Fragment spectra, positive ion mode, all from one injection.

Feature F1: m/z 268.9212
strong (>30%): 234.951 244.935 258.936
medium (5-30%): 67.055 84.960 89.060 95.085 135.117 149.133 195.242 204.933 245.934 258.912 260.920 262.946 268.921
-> Reads as inorganic or metal-containing ion. Confidence 0.80. Retention time: 250 s.

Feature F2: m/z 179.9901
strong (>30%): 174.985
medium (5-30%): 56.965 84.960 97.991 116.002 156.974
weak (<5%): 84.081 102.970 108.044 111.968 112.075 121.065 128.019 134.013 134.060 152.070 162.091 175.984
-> Likely calcium adduct ion: CaC5H6N3S+. Confidence 0.62. Retention time: 250 s.

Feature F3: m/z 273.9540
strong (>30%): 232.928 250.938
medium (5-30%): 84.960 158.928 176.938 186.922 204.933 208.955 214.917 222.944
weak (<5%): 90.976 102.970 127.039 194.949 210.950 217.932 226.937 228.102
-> Reads as inorganic or metal-containing ion. Confidence 0.80. Retention time: 254 s.

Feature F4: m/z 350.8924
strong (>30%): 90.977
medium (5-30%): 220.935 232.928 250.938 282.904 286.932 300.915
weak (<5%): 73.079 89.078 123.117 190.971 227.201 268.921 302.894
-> Reads as inorganic or metal-containing ion. Confidence 0.80. Retention time: 266 s.

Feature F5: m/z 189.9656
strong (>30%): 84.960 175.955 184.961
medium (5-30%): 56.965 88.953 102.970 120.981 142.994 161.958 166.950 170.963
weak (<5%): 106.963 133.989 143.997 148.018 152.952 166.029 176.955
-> Reads as inorganic or metal-containing ion. Confidence 0.80. Retention time: 261 s.

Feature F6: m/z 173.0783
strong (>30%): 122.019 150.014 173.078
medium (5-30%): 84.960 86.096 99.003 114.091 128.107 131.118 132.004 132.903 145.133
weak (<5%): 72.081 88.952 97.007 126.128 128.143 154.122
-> No confident match or formula. Retention time: 258 s.

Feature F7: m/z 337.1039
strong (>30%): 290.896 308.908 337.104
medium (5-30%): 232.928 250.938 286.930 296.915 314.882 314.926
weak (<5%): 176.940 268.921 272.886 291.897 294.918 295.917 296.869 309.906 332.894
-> Ion formula probably C18H18NaO5+. This ion alone may not settle the call. Much of the strong signal is not assigned to this ion. Retention time: 252 s.

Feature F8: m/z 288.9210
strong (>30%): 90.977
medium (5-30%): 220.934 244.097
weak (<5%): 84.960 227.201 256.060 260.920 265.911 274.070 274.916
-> Reads as inorganic or metal-containing ion. Confidence 0.80. Retention time: 251 s.

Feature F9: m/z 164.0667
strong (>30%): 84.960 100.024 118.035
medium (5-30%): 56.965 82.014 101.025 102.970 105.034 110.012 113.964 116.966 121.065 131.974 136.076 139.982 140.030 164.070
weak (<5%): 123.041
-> No confident match or formula. Retention time: 261 s.

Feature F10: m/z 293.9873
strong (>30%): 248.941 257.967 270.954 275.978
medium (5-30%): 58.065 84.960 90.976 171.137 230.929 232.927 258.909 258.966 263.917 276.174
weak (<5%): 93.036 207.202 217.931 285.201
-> Reads as inorganic or metal-containing ion. Confidence 0.80. Retention time: 254 s.

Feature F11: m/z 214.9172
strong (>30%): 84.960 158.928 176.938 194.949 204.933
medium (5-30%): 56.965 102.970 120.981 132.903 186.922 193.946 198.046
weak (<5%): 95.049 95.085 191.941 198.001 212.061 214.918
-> Reads as inorganic or metal-containing ion. Confidence 0.80. Retention time: 255 s.

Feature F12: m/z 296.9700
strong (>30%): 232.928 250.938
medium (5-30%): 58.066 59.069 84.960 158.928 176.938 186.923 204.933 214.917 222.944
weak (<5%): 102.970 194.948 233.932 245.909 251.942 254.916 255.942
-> Reads as inorganic or metal-containing ion. Confidence 0.80. Retention time: 260 s.

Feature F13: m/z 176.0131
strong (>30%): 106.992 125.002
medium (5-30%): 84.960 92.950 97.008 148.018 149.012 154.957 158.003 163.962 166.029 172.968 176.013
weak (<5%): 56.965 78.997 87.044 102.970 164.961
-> Likely calcium adduct ion: CaC6H6N3O+. Confidence 0.83. Retention time: 253 s.

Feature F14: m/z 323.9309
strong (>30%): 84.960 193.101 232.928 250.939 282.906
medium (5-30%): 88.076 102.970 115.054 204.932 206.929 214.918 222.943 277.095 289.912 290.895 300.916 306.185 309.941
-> Reads as inorganic or metal-containing ion. Confidence 0.80. Retention time: 264 s.

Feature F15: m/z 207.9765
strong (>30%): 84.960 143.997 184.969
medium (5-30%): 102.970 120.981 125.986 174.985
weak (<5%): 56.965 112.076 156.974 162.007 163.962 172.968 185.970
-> Reads as inorganic or metal-containing ion. Confidence 0.80. Retention time: 251 s.

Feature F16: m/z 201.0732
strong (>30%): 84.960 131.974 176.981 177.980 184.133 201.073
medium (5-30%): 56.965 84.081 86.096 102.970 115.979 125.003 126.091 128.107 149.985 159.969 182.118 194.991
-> Not annotated. Retention time: 262 s.

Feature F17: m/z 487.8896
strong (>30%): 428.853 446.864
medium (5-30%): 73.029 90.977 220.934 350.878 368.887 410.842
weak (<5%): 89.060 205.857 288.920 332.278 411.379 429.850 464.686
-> Reads as inorganic or metal-containing ion. Confidence 0.80. Retention time: 251 s.

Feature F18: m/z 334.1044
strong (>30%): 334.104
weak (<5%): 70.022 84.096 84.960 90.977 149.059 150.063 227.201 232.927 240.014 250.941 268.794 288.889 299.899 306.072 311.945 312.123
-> Composition C18H17NNaO4+; not identified further. This ion alone may not settle the call. Retention time: 256 s.

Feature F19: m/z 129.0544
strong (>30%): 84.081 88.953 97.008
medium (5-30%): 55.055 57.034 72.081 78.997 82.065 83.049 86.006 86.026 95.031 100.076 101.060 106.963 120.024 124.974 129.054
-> Neutral losses: CO to 101.060, CH2O2 to 83.049. Fragments with one fitting formula: 101.060 C5H9O2+, 83.049 C5H7O+, 57.034 C3H5O+, 55.055 C4H7+. Retention time: 263 s.

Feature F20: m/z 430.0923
strong (>30%): 312.122 334.104 [C18H17NNaO4+ loss of CH4O3S]
medium (5-30%): 118.977 [CH4NaO3S+] 284.091 335.107 430.093 [precursor]
weak (<5%): 87.044 240.102 313.126 360.904
-> Ion formula probably C19H21NNaO7S+. Confidence 0.61. Retention time: 255 s.

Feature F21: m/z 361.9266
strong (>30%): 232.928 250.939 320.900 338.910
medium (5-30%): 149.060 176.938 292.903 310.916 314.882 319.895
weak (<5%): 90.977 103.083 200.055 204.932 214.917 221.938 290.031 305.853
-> Reads as inorganic or metal-containing ion. Confidence 0.80. Retention time: 259 s.

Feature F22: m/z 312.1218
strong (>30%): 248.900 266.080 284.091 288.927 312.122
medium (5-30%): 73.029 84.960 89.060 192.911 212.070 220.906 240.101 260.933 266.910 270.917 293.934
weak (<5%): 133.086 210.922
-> Composition C18H18NO4+; not identified further. Retention time: 256 s.

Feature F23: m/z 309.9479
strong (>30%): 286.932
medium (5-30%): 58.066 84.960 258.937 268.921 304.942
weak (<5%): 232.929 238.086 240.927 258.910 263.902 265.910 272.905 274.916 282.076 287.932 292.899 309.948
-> Reads as inorganic or metal-containing ion. Confidence 0.80. Retention time: 263 s.

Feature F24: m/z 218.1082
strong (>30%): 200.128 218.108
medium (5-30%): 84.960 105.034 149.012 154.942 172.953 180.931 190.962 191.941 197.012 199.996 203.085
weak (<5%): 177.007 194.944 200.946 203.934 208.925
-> No confident match or formula. Retention time: 267 s.

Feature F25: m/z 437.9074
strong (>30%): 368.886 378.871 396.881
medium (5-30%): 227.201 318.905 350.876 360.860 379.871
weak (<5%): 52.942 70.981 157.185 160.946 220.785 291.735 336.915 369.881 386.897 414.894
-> Reads as inorganic or metal-containing ion. Confidence 0.80. Retention time: 251 s.

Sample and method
Acquired on: Q Exactive
Study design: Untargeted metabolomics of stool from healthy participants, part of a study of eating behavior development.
Method: C18 RP-UHPLC, Q Exactive, positive mode
Run type: standard
Study: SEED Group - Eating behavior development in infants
